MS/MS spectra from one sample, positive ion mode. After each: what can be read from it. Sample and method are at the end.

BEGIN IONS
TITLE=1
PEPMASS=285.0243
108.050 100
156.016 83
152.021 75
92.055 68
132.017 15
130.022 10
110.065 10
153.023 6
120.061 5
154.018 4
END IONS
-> Best ion formula, uncertain: C10H10ClN4O2S+. Some main peaks are unassigned, so the spectrum may be mixed. RT = 3.4 min

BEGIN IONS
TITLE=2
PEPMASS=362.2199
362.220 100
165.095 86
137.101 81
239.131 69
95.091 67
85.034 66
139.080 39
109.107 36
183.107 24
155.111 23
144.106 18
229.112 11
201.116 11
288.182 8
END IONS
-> Best ion formula, uncertain: C17H32NO7+. Some main peaks are unassigned, so the spectrum may be mixed. RT = 3.0 min

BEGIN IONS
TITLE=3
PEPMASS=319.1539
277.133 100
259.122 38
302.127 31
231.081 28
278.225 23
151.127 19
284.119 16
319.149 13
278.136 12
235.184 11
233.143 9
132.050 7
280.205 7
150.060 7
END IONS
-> Best ion formula, uncertain: C14H19N6O3+. This scan alone may not settle the call. RT = 2.8 min.
Peak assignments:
302.127 C14H16N5O3+ (NH3 lost)
277.133 C13H17N4O3+ (CH2N2 lost)
259.122 C13H15N4O2+ (CH4N2O lost)
233.143 C12H17N4O+ (C2H2N2O2 lost)

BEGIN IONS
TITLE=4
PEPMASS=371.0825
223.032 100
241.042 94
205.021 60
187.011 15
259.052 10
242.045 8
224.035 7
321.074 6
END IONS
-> Likely metal adduct ion. This scan alone may not settle the call. RT = 3.3 min

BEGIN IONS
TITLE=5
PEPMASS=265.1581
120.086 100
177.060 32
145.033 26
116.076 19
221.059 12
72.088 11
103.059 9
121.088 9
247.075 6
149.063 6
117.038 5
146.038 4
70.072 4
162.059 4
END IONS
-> C14H21N2O3+; most likely C14H20N2O3 as [M+H]+. No structure assigned. Some main peaks are unassigned, so the spectrum may be mixed. RT = 2.9 min

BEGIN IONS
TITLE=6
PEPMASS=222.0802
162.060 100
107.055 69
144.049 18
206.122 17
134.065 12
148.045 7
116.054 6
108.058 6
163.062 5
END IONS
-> C8H16NO4S+; most likely C8H15NO4S as [M+H]+. No structure assigned. RT = 3.4 min.
Peak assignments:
162.060 C6H12NO2S+ (C2H4O2 lost)
148.045 C5H10NO2S+ (C3H6O2 lost)
144.049 C6H10NOS+ (C2H6O3 lost)
134.065 C5H12NOS+ (C3H4O3 lost)
116.054 C5H10NS+
107.055 C4H11OS+

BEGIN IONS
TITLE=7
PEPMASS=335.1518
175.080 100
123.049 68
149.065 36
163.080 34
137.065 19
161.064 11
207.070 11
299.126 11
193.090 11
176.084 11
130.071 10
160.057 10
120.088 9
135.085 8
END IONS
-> C18H23O6+; most likely C18H22O6 as [M+H]+. No structure assigned. Some main peaks are unassigned, so the spectrum may be mixed. RT = 3.2 min

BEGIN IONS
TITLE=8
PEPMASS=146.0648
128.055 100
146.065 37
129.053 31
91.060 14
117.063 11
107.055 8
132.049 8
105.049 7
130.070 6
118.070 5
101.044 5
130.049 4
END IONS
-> C6H12NOS+; most likely C6H11NOS as [M+H]+. No structure assigned. This scan alone may not settle the call. RT = 3.0 min.
Peak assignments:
146.065 precursor
132.049 C5H10NOS+ (CH2 lost)
128.055 C6H10NS+ (H2O lost)
118.070 C5H12NS+ (CO lost)

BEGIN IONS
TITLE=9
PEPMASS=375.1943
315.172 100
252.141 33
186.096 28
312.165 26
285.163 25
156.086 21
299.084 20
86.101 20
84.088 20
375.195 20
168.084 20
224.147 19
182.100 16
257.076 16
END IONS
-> Best ion formula, uncertain: C20H27N2O5+. RT = 3.4 min

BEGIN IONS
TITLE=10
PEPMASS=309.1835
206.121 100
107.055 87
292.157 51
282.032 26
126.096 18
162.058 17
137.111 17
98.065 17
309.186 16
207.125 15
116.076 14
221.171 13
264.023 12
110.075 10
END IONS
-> Best ion formula, uncertain: C16H25N2O4+. This scan alone may not settle the call. Some main peaks are unassigned, so the spectrum may be mixed. RT = 2.8 min

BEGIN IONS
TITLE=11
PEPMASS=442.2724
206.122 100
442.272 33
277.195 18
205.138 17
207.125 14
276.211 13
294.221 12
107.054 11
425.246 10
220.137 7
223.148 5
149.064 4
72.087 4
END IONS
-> Best ion formula, uncertain: C25H36N3O4+. This scan alone may not settle the call. Some main peaks are unassigned, so the spectrum may be mixed. RT = 3.4 min

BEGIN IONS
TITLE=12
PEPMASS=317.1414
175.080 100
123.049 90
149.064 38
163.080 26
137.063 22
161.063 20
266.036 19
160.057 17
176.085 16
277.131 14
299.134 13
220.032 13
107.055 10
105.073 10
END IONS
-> Best ion formula, uncertain: C18H21O5+. This scan alone may not settle the call. Some main peaks are unassigned, so the spectrum may be mixed. RT = 3.1 min

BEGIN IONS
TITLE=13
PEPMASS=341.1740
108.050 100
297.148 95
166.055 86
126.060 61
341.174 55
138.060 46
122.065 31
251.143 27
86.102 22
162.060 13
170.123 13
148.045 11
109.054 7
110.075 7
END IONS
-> Likely metal adduct ion. RT = 3.0 min

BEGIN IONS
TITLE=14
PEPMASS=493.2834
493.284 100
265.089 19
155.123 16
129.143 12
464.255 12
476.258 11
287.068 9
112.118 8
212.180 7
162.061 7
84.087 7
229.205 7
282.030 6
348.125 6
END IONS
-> Composition C28H37N4O4+; not identified further. This scan alone may not settle the call. RT = 2.8 min

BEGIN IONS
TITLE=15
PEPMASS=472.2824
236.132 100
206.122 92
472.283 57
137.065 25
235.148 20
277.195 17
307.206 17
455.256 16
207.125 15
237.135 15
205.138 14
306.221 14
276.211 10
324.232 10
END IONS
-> Best ion formula, uncertain: C26H38N3O5+. RT = 3.5 min.
Peak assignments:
472.283 precursor
455.256 C26H35N2O5+ (NH3 lost)
235.148 C18H19+
Possible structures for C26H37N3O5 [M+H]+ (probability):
COc1cc(CCC(=O)NCCCN(CCCCN)C(=O)CCc2ccc(O)cc2)ccc1O (in silico) 7%
COc1cc(CCC(=O)NCCCCNCCCNC(=O)CCc2ccc(O)cc2)ccc1O (in silico) 3%
something else 90%

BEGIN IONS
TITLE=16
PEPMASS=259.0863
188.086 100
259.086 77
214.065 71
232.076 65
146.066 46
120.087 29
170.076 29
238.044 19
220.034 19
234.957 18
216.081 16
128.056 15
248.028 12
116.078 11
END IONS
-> Precursor loses HCN to 232.076, HNCO to 216.081, CH3NO to 214.065. No formula scored well. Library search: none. RT = 3.1 min

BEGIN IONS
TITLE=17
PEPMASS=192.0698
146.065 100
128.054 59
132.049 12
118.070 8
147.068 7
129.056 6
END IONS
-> Tentatively N-acetyl-dl-methionine, CSCCC(NC(C)=O)C(=O)O (C7H13NO3S, [M+H]+). Likely class: Carboxylic acids and derivatives. RT = 3.0 min.
Peak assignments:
146.065 C6H12NOS+ (CH2O2 lost)
132.049 C5H10NOS+ (C2H4O2 lost)
128.054 C6H10NS+ (CH2O2 + H2O lost)
118.070 C5H12NS+ (C2H2O3 lost)
Possible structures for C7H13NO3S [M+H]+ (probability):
N-acetyl-dl-methionine, CSCCC(NC(C)=O)C(=O)O 52%
CC(=O)CNC(CCS)C(=O)O 5%
something else 43%

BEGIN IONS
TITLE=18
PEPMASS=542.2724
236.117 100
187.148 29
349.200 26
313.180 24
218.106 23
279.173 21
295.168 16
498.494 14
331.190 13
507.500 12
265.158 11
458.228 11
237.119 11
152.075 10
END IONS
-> C25H40N3O10+; most likely C25H39N3O10 as [M+H]+. No structure assigned. Likely class: Carboxylic acids and derivatives. RT = 3.4 min.
Peak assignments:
295.168 C15H23N2O4+
279.173 C15H23N2O3+
187.148 C14H19+
Possible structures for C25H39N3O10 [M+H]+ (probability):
CC(C)CC(NC(=O)C(NCC(=O)C(O)C(O)C(O)CO)C(C)O)C(=O)NC(Cc1ccccc1)C(=O)O (in silico) 15%
CCC(C)C(NC(=O)C(NCC(=O)C(O)C(O)C(O)CO)C(C)O)C(=O)NC(Cc1ccccc1)C(=O)O (in silico) 3%
something else 82%

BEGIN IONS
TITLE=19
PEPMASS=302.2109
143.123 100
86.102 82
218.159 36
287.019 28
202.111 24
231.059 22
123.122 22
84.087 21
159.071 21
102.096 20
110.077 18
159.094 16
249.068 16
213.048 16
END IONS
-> Best ion formula, uncertain: C14H28N3O4+. This scan alone may not settle the call. Some main peaks are unassigned, so the spectrum may be mixed. RT = 3.3 min

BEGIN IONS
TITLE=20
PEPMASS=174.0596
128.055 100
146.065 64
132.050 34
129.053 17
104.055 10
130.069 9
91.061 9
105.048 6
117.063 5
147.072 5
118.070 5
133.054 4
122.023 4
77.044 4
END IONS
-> Best ion formula, uncertain: C7H12NO2S+. Another ion of the same compound would help confirm this. RT = 3.1 min.
Peak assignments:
146.065 C6H12NOS+ (CO lost)
130.069 C6H12NS+ (CO2 lost)
128.055 C6H10NS+ (CH2O2 lost)
118.070 C5H12NS+ (C2O2 lost)

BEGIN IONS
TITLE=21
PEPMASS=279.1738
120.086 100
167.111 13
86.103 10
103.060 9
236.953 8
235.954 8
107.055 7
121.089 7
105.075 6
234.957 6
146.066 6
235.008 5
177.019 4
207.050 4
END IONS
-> Best ion formula, uncertain: C15H23N2O3+. Some main peaks are unassigned, so the spectrum may be mixed. RT = 3.2 min

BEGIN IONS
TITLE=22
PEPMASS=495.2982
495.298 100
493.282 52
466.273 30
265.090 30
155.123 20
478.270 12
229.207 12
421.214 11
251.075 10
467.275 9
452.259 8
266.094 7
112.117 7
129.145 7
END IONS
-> C28H39N4O4+; most likely C28H38N4O4 as [M+H]+. No structure assigned. This scan alone may not settle the call. RT = 3.3 min.
Peak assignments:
495.298 precursor
478.270 C28H36N3O4+ (NH3 lost)
466.273 C27H36N3O4+ (CH3N lost)
452.259 C26H34N3O4+ (C2H5N lost)
421.214 C25H29N2O4+ (C3H10N2 lost)
Possible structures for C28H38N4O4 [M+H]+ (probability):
O=C1CC2NCCCNCCCCN(CCCN1)C(=O)CCc1ccc(O)c(c1)Oc1ccc2cc1 (in silico) 11%
O=C1CC2NCCCNCCCCN(CCCN1)C(=O)C(Cc1ccc(O)cc1)c1cc2ccc1O (in silico) 3%
something else 86%

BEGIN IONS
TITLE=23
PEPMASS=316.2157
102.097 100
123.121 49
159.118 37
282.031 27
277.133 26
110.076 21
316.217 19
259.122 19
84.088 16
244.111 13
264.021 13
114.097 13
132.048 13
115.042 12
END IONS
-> Best ion formula, uncertain: C16H30NO5+. This scan alone may not settle the call. Some main peaks are unassigned, so the spectrum may be mixed. RT = 2.9 min

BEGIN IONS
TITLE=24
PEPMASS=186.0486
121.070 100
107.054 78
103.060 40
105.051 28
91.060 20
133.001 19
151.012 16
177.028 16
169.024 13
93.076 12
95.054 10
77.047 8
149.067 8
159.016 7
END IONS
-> Precursor loses H2O + NH3 to 151.012. By mass alone: 169.024 C6H5N2O4+. No formula scored well. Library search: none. RT = 3.3 min

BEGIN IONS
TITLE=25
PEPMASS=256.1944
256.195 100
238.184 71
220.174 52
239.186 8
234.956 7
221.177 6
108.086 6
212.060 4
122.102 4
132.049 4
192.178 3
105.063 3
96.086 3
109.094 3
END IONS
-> Best ion formula, uncertain: C14H26NO3+. This scan alone may not settle the call. RT = 2.9 min

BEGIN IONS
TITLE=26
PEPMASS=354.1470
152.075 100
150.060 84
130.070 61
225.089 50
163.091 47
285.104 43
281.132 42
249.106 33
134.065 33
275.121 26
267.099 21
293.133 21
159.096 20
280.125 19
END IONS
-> Best ion formula, uncertain: C19H20N3O4+. Some main peaks are unassigned, so the spectrum may be mixed. RT = 3.2 min

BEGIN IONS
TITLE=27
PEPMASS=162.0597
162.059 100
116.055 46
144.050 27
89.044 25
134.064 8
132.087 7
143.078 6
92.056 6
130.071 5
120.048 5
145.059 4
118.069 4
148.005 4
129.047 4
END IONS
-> C6H12NO2S+; most likely C6H11NO2S as [M+H]+. No structure assigned. RT = 3.4 min.
Peak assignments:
162.059 precursor
144.050 C6H10NOS+ (H2O lost)
134.064 C5H12NOS+ (CO lost)
120.048 C4H10NOS+ (C2H2O lost)
118.069 C5H12NS+ (CO2 lost)
116.055 C5H10NS+ (CH2O2 lost)
89.044 C4H9S+ (C2H3NO2 lost)

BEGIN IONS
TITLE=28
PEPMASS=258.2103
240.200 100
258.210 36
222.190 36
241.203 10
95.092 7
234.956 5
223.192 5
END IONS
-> Best ion formula, uncertain: C14H28NO3+. This scan alone may not settle the call. RT = 3.3 min.
Peak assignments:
258.210 precursor
240.200 C14H26NO2+ (H2O lost)
Possible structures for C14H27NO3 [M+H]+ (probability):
CC1NC(CCCCCCCC(=O)O)CCC1O 11%
something else 89%

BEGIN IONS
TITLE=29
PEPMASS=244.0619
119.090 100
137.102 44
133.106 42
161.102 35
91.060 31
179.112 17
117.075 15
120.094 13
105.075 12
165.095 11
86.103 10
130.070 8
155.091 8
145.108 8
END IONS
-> Best ion formula, uncertain: C8H15NNaO4S+. Another ion of the same compound would help confirm this. Some main peaks are unassigned, so the spectrum may be mixed. RT = 3.4 min

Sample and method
Species: Mus musculus
Mass spectrometer: impact
Study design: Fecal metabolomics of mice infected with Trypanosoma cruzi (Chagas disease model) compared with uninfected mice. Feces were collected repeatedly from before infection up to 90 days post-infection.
Infection phase: post
Health: Chagas disease (infected)
Material: feces
Time: day 3 post-infection
Latitude and longitude as deposited: 32.84 N, 117.26 W
Treatment: Trypanosoma cruzi infection (CL+Luc)
Method: LC-MS C18 positive ESI, maXis Impact
Extract: 50% methanol
Tags: Chagas, fecal, Trypanosoma cruzi
Repository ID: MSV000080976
